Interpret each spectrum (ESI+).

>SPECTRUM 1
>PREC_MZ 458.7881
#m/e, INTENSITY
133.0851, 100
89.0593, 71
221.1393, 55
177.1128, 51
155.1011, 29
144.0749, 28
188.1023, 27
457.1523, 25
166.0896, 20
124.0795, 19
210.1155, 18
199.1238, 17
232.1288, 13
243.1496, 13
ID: Small ions: 89.0593 C4H9O2+. Often a marker: 89.0593 (polyethylene glycol unit); isomers are possible. Eluted at 193 s.

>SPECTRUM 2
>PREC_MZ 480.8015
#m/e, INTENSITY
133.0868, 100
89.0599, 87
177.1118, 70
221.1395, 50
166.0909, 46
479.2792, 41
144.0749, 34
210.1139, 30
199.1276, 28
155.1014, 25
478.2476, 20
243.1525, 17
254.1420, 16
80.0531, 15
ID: Small ions: 89.0599 C4H9O2+. Often a marker: 89.0599 (polyethylene glycol unit); isomers are possible. Eluted at 195 s.

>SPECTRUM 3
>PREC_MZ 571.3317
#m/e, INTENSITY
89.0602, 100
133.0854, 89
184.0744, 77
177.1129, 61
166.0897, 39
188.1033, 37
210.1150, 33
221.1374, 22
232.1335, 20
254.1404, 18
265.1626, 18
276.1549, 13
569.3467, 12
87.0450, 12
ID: Small ions: 89.0602 C4H9O2+, 87.0450 C4H7O2+. Often a marker: 89.0602 (polyethylene glycol unit); isomers are possible. Eluted at 204 s.

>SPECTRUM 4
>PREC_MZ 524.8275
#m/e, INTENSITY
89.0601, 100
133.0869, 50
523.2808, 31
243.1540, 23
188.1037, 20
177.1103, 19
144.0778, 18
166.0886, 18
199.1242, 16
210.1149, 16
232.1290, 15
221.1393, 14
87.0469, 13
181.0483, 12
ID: Small ions: 89.0601 C4H9O2+. Often a marker: 89.0601 (polyethylene glycol unit); isomers are possible. Eluted at 200 s.

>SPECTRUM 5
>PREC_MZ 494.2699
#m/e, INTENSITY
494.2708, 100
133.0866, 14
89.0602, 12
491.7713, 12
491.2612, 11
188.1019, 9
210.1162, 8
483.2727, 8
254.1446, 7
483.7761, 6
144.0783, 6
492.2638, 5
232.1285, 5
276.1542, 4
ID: Small ions: 89.0602 C4H9O2+. Often a marker: 89.0602 (polyethylene glycol unit); isomers are possible. Eluted at 195 s.

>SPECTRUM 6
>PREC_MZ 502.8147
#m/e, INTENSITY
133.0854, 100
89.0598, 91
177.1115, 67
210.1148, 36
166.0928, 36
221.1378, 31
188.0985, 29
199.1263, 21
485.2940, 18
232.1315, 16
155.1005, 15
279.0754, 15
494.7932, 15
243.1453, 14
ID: Small ions: 89.0598 C4H9O2+. Often a marker: 89.0598 (polyethylene glycol unit); isomers are possible. Eluted at 198 s.

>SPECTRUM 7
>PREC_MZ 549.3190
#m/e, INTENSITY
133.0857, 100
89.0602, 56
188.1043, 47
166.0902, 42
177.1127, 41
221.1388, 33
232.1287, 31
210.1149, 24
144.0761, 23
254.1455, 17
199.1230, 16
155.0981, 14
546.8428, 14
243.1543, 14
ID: Small ions: 144.0761 C5H10N3O2+, 89.0602 C4H9O2+. Often a marker: 89.0602 (polyethylene glycol unit); isomers are possible. Eluted at 201 s.

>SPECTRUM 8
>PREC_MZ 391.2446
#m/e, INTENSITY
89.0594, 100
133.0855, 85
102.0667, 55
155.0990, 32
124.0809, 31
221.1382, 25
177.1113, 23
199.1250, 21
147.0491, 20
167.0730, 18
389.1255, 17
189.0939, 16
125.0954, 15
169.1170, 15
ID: Small ions: 89.0594 C4H9O2+. Often a marker: 89.0594 (polyethylene glycol unit); isomers are possible. Eluted at 191 s.

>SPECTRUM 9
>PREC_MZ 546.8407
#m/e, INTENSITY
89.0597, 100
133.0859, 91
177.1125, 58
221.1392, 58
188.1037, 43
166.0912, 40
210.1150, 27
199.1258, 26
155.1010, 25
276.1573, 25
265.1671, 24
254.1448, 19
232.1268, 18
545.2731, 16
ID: Small ions: 89.0597 C4H9O2+. Often a marker: 89.0597 (polyethylene glycol unit); isomers are possible. Eluted at 201 s.

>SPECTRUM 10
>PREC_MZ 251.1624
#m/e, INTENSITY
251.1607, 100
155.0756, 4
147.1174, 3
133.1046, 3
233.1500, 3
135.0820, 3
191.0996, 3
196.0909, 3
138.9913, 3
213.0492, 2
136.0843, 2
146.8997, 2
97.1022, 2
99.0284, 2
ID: Ion formula probably C13H24NaO3+. A better scan would help confirm this. Eluted at 191 s.

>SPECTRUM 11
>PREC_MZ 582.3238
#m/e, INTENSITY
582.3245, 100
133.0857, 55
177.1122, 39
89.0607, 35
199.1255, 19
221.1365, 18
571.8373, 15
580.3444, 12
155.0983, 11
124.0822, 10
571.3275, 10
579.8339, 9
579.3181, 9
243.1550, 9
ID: Ion formula probably C28H49NNaO10+. Another ion of the same compound would help confirm this. Estimated probability 0.85. Eluted at 205 s.

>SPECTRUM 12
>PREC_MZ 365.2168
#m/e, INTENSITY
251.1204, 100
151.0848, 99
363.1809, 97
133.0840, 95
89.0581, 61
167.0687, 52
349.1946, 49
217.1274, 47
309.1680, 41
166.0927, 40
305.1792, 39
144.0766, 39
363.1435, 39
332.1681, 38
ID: Ion formula probably C17H33O8+. A better scan would help confirm this. Much of the strong signal is not assigned to this ion. Eluted at 193 s.

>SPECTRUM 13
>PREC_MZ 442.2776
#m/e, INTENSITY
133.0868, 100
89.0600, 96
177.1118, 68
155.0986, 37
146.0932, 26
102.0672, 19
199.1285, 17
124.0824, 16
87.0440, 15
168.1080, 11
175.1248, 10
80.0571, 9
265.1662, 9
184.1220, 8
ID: Ion formula probably C23H40NO7+. A better scan would help confirm this. Estimated probability 0.79. Eluted at 205 s.

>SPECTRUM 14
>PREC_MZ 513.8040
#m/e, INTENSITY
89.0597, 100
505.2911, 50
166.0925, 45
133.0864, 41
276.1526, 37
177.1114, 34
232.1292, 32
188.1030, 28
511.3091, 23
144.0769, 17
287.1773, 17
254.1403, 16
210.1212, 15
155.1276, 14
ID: Small ions: 89.0597 C4H9O2+. Often a marker: 89.0597 (polyethylene glycol unit); isomers are possible. Eluted at 198 s.

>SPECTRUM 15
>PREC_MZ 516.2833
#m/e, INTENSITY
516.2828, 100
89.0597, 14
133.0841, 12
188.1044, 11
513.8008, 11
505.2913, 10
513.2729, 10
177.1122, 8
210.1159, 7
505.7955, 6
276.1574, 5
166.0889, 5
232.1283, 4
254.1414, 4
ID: Ion formula probably C22H46NO10S+. A better scan would help confirm this. Estimated probability 0.73. Eluted at 197 s.

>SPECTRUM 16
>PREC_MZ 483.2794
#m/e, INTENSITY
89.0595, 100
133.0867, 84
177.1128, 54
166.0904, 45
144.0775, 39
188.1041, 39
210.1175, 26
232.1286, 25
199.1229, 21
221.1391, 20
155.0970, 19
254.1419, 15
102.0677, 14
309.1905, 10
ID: Small ions: 89.0595 C4H9O2+. Often a marker: 89.0595 (polyethylene glycol unit); isomers are possible. Eluted at 194 s.

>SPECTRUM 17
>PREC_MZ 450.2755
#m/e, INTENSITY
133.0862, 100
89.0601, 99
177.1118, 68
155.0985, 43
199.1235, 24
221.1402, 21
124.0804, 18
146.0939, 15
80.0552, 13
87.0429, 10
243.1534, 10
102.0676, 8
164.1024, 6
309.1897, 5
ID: Small ions: 89.0601 C4H9O2+. Often a marker: 89.0601 (polyethylene glycol unit); isomers are possible. Eluted at 191 s.

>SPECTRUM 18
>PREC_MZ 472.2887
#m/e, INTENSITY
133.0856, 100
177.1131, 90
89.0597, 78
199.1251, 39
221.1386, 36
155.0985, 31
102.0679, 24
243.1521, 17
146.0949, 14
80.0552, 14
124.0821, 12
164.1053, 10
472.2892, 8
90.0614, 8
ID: Ion formula probably C24H42NO8+. A better scan would help confirm this. Estimated probability 0.75. Eluted at 195 s.

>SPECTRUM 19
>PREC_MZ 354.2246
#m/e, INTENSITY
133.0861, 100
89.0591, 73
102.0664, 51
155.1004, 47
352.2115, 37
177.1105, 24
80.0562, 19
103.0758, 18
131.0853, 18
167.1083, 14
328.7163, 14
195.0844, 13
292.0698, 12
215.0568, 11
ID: Small ions: 131.0853 C10H11+, 103.0758 C5H11O2+, 89.0591 C4H9O2+. Often a marker: 89.0591 (polyethylene glycol unit); isomers are possible. Eluted at 193 s.

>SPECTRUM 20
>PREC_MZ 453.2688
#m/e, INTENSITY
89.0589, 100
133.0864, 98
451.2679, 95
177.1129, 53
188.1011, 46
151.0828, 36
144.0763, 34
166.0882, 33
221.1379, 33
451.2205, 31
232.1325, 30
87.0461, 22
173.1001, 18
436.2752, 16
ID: Ion formula probably C21H41O10+. A better scan would help confirm this. Eluted at 205 s.

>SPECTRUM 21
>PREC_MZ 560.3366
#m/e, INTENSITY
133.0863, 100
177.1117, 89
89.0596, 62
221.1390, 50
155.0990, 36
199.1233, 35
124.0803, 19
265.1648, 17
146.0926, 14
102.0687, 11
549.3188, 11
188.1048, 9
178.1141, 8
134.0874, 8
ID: Small ions: 89.0596 C4H9O2+. Often a marker: 89.0596 (polyethylene glycol unit); isomers are possible. Eluted at 203 s.

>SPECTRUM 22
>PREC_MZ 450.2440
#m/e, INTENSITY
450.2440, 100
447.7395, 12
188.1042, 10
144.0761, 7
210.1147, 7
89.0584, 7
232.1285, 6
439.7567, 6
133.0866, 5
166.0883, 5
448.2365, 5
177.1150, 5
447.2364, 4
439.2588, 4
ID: Ion formula probably C22H37NNaO7+. Another ion of the same compound would help confirm this. Eluted at 189 s.

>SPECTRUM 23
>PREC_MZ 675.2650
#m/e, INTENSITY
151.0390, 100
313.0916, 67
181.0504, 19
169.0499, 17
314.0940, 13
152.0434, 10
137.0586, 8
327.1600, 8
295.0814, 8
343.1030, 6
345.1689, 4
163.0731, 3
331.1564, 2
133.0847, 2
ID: Tentatively COc1cc(CC(CO)C(CO)Cc2ccc(OC3OC(COC(=O)c4ccc(O)c(OC)c4)C(O)C(O)C3O)c(OC)c2)ccc1O or a related isomer (C34H42O14, [M+H]+). Class: Lignan glycosides. Estimated probability 0.58. Eluted at 201 s.
Structure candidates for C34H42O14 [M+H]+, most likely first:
COc1cc(CC(CO)C(CO)Cc2ccc(OC3OC(COC(=O)c4ccc(O)c(OC)c4)C(O)C(O)C3O)c(OC)c2)ccc1O (58%)
not listed (42%)

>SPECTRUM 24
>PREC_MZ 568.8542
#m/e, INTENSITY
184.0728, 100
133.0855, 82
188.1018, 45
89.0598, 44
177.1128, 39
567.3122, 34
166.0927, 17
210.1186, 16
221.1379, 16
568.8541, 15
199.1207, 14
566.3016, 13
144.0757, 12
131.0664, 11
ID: Small ions: 144.0757 C5H10N3O2+, 89.0598 C4H9O2+. Often a marker: 89.0598 (polyethylene glycol unit); isomers are possible. Eluted at 204 s.

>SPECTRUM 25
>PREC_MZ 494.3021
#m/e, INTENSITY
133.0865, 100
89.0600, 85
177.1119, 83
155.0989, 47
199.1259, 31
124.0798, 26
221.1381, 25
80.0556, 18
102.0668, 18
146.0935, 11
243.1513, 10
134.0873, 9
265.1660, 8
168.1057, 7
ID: Small ions: 89.0600 C4H9O2+. Often a marker: 89.0600 (polyethylene glycol unit); isomers are possible. Eluted at 197 s.

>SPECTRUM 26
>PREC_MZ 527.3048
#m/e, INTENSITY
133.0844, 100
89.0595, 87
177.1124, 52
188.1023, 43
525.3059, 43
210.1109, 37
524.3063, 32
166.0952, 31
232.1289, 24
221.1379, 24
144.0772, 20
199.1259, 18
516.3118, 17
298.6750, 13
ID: Ion formula probably C24H47O12+. A better scan would help confirm this. Much of the strong signal is not assigned to this ion. Eluted at 200 s.

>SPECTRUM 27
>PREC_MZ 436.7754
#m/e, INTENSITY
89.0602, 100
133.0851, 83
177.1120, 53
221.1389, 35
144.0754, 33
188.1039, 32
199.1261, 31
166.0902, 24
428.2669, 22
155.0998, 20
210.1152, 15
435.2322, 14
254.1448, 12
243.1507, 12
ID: Small ions: 89.0602 C4H9O2+. Often a marker: 89.0602 (polyethylene glycol unit); isomers are possible. Eluted at 188 s.

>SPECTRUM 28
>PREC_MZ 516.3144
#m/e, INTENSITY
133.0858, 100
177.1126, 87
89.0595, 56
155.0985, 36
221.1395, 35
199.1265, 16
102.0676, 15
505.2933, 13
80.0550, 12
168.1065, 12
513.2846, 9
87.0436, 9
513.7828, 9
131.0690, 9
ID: Ion formula probably C26H46NO9+. A better scan would help confirm this. Estimated probability 0.73. Eluted at 198 s.

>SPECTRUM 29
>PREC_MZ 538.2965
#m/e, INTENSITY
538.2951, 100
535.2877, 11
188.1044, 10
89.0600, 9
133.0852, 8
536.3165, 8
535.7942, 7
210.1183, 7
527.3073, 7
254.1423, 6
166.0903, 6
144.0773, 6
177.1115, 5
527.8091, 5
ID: Ion formula probably C26H45NNaO9+. Another ion of the same compound would help confirm this. Eluted at 199 s.
